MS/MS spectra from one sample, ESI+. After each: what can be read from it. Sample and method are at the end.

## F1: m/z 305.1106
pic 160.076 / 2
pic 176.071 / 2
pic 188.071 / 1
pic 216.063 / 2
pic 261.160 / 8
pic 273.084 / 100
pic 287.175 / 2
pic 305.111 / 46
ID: Best ion formula, uncertain: C13H18N2NaO5+. Retention time: 415 s.
Peaks:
- 273.084 C12H14N2NaO4+ loss of CH4O
- 305.111 C13H18N2NaO5+ (precursor)

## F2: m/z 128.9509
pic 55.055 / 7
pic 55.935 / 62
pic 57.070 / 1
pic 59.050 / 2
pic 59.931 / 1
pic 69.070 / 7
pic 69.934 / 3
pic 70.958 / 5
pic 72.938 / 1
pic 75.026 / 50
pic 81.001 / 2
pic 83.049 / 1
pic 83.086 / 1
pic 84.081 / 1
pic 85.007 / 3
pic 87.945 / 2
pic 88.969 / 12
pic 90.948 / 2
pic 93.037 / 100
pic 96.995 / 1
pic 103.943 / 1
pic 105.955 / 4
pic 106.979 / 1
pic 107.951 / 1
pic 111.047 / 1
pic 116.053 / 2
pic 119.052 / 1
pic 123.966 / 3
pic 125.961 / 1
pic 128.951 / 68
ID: Unknown. Retention time: 415 s.

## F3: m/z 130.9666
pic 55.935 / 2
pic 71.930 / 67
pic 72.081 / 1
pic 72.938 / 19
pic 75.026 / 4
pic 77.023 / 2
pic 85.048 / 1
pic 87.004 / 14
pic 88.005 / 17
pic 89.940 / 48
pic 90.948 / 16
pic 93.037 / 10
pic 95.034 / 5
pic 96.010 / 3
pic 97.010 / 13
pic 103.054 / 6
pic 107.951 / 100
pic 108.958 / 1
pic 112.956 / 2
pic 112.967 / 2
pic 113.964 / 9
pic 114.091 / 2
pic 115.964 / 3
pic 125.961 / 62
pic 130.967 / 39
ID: Likely inorganic or metal-containing ion. Retention time: 417 s.

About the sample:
Sample origin: Caenorhabditis elegans
Instrument: Q Exactive HF
Preparation in this study: Lyophilized worm pellets or media extracted with methanol, dried, resuspended in methanol. Hypersil GOLD C18 UHPLC, water-acetonitrile with formic acid, Q Exactive HF, ESI positive, MS2 top10.
Method: positive mode, MS2 top10
Genotype: wild type
Material: worm body (endo-metabolome)
Strain: N2 (wild type)
Title: Serotonin biosynthesis and metabolism in C. elegans
Accession: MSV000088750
